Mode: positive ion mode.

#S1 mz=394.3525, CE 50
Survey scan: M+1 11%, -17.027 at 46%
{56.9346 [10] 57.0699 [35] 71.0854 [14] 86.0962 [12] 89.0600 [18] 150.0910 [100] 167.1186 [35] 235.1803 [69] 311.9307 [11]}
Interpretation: Best ion formula, uncertain: C21H48NO5+. A better scan would help confirm this. tR 0.8 min.

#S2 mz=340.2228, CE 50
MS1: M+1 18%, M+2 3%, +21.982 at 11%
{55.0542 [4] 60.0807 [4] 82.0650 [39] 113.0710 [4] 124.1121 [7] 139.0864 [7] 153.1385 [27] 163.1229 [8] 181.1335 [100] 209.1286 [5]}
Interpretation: Best ion formula, uncertain: C17H30N3O4+. Class: Carboxylic acids and derivatives. Confidence 0.73. tR 0.8 min.
Peak assignments: 60.0807 C3H10N+ | 82.0650 C5H8N+ | 124.1121 C8H14N+ | 139.0864 C7H11N2O+ | 153.1385 C9H17N2+ loss of C8H13NO4 | 163.1229 C10H15N2+ loss of C7H15NO4 | 181.1335 C10H17N2O+ loss of C7H13NO3 | 209.1286 C11H17N2O2+ loss of C6H13NO2

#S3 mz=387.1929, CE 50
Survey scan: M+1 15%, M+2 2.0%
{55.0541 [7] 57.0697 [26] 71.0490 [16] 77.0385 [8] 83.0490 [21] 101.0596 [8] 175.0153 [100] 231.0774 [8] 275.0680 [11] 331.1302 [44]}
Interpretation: Best ion formula, uncertain: C21H27N2O5+. tR 0.8 min.

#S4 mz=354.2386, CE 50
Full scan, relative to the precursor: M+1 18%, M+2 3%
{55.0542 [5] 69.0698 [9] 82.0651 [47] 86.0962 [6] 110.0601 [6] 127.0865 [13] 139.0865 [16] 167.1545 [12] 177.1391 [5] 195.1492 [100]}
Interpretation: C18H32N3O4+; most likely C18H31N3O4 as [M+H]+. No structure assigned. Class: Carboxylic acids and derivatives. Confidence 0.85. tR 0.8 min.
Peak assignments: 55.0542 C4H7+ | 69.0698 C5H9+ | 82.0651 C5H8N+ | 86.0962 C5H12N+ | 110.0601 C6H8NO+ | 127.0865 C6H11N2O+ | 139.0865 C7H11N2O+ | 167.1545 C10H19N2+ loss of C8H13NO4 | 177.1391 C11H17N2+ loss of C7H15NO4 | 195.1492 C11H19N2O+ loss of C7H13NO3

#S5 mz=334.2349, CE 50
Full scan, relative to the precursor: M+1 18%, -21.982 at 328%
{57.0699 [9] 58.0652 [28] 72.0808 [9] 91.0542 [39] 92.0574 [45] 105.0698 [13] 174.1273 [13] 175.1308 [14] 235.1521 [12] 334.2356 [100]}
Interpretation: Best ion formula, uncertain: C18H33NNaO3+. Confidence 0.53. tR 0.8 min.
Peak assignments: 57.0699 C4H9+ | 58.0652 C3H8N+ | 72.0808 C4H10N+ | 91.0542 C7H7+ | 105.0698 C8H9+ | 174.1273 C12H16N+ loss of C6H17NaO3 | 334.2356 precursor

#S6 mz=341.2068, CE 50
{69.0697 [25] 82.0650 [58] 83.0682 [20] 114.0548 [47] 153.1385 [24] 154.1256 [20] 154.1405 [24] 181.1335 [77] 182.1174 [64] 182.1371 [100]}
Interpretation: Best ion formula, uncertain: C17H29N2O5+. This ion alone may not settle the call. Confidence 0.80. The spectrum may be mixed. tR 0.8 min.
Peak assignments: 69.0697 C5H9+ | 82.0650 C5H8N+ | 114.0548 C5H8NO2+ | 153.1385 C9H17N2+ loss of C8H12O5 | 181.1335 C10H17N2O+ loss of C7H12O4 | 182.1174 C10H16NO2+ loss of C7H13NO3

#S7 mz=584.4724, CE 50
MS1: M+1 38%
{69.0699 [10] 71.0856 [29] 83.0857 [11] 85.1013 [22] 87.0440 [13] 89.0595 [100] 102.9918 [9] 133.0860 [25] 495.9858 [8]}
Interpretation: Tentatively CCCCCCCCCCCCCCOCCOCCOCCOCCOCCOCCOCCOCCO or a related isomer (C30H62O9, [M+NH4]+). Class: Organooxygen compounds. Confidence 0.58. tR 0.8 min.
Peak assignments: 69.0699 C5H9+ | 71.0856 C5H11+ | 83.0857 C6H11+ | 85.1013 C6H13+ | 87.0440 C4H7O2+ | 89.0595 C4H9O2+ | 133.0860 C6H13O3+
Candidates for C30H62O9 [M+NH4]+, with the chance of each: 0.58 CCCCCCCCCCCCCCOCCOCCOCCOCCOCCOCCOCCOCCO | 0.42 something else

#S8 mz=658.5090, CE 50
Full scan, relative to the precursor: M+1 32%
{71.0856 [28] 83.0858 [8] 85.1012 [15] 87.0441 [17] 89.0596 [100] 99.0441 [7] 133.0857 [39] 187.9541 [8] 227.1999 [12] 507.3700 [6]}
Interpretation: Tentatively C13-Alcohol-10-ethoxylate, CCCCCCCCCCCCCOCCOCCOCCOCCOCCOCCOCCOCCOCCOCCO or a related isomer (C33H68O11, [M+NH4]+). Class: Organooxygen compounds. Confidence 0.51. tR 0.7 min.
Peak assignments: 71.0856 C5H11+ | 83.0858 C6H11+ | 85.1012 C6H13+ | 87.0441 C4H7O2+ | 89.0596 C4H9O2+ | 99.0441 C5H7O2+ | 133.0857 C6H13O3+ | 227.1999 C14H27O2+
Candidates for C33H68O11 [M+NH4]+, with the chance of each: 0.51 C13-Alcohol-10-ethoxylate, CCCCCCCCCCCCCOCCOCCOCCOCCOCCOCCOCCOCCOCCOCCO | 0.05 CC(C)CCCCCCCCCCOCCOCCOCCOCCOCCOCCOCCOCCOCCOCCO | 0.44 something else

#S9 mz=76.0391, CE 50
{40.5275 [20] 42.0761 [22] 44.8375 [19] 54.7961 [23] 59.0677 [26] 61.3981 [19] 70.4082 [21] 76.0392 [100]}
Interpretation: Best ion formula, uncertain: C2H6NO2+. A better scan would help confirm this. Much of the strong signal is not assigned to this ion. tR 0.8 min.

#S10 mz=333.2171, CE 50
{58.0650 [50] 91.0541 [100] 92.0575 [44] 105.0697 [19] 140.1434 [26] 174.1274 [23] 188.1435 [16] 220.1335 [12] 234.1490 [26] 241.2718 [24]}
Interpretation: Best ion formula, uncertain: C19H29N2O3+. Confidence 0.76. The spectrum may be mixed. tR 0.8 min.
Peak assignments: 58.0650 C3H8N+ | 91.0541 C7H7+ | 105.0697 C8H9+ | 140.1434 C9H18N+ loss of C10H11NO3 | 174.1274 C12H16N+ loss of C7H13NO3 | 188.1435 C13H18N+ loss of C6H11NO3 | 220.1335 C13H18NO2+ loss of C6H11NO | 234.1490 C14H20NO2+ loss of C5H9NO

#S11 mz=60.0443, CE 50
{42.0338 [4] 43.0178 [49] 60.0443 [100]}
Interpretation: The ion is C2H6NO+. Class: Carboximidic acids and derivatives. Confidence 1.00. tR 0.8 min.
Peak assignments: 42.0338 C2H4N+ loss of H2O | 43.0178 C2H3O+ loss of NH3 | 60.0443 precursor

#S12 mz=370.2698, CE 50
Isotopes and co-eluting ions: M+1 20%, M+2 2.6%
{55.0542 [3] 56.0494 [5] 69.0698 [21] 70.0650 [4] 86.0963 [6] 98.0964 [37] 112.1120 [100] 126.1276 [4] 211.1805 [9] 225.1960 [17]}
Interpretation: C19H36N3O4+; most likely C19H35N3O4 as [M+H]+. No structure assigned. Confidence 0.89. tR 0.8 min.
Peak assignments: 56.0494 C3H6N+ | 69.0698 C5H9+ | 70.0650 C4H8N+ | 86.0963 C5H12N+ | 98.0964 C6H12N+ | 112.1120 C7H14N+ | 126.1276 C8H16N+ | 211.1805 C12H23N2O+ loss of C7H13NO3 | 225.1960 C13H25N2O+ loss of C6H11NO3

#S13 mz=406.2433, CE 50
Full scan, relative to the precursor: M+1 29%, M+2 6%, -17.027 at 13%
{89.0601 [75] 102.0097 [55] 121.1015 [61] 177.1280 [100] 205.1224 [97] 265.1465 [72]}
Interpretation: C19H36NO8+; most likely C19H32O8 as [M+NH4]+. No structure assigned. A better scan would help confirm this. Confidence 0.71. tR 0.7 min.
Peak assignments: 89.0601 C4H9O2+ | 121.1015 C9H13+ | 177.1280 C12H17O+ | 205.1224 C13H17O2+

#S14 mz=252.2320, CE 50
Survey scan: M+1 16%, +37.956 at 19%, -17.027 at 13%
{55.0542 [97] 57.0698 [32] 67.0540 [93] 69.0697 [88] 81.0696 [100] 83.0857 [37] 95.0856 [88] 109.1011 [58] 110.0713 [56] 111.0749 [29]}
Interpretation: Tentatively the lipid FA 16:2 amide (C16H29NO, [M+H]+). Confidence 0.52. tR 0.8 min.
Peak assignments: 55.0542 C4H7+ loss of C12H23NO | 57.0698 C4H9+ loss of C12H21NO | 67.0540 C5H7+ loss of C11H23NO | 69.0697 C5H9+ loss of C11H21NO | 81.0696 C6H9+ loss of C10H21NO | 83.0857 C6H11+ loss of C10H19NO | 95.0856 C7H11+ loss of C9H19NO | 109.1011 C8H13+ loss of C8H17NO

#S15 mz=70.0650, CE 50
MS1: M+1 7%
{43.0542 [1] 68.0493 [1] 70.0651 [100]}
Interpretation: The ion is C4H8N+. May be an in-source fragment. Confidence 0.99. tR 0.8 min.
Peak assignments: 43.0542 C3H7+ loss of HCN | 70.0651 precursor

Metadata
Species: Escherichia coli
Instrument: Thermo Orbitrap Exploris 240
Sample metadata: strain: clinical isolate; material: culture supernatant; dose: 4x MIC; time: 2 h
Data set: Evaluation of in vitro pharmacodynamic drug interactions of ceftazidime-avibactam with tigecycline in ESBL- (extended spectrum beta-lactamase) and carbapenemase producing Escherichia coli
